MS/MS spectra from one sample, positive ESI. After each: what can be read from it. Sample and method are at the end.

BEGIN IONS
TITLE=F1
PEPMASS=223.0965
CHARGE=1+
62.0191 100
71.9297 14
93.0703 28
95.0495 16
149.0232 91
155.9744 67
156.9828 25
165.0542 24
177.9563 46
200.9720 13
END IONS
Small ions: 149.0232 C8H5O3+, 95.0495 C6H7O+, 93.0703 C7H9+. Eluted at 253 s.

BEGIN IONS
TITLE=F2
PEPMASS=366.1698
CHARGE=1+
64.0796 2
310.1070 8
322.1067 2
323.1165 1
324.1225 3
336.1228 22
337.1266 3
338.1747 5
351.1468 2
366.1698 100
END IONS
Unassigned. Eluted at 259 s.

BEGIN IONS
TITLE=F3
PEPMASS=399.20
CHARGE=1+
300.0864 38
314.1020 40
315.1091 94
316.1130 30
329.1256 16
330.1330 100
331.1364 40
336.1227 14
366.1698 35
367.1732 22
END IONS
Ion formula probably C23H28NO5+. What was isolated is the M+1 isotope of that ion. Eluted at 258 s.

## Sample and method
Organism or sample type: Euphorbiaceae
Mass spectrometer: Q-Exactive Plus
Preparation in this study: Crude EtOAc extracts of plant material; LC-MS/MS on Q-Exactive Plus, data-dependent MS2, positive ionisation.
Run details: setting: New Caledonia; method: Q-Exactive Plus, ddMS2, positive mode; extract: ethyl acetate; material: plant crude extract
Study: New Caledonian Euphorbiaceae part2
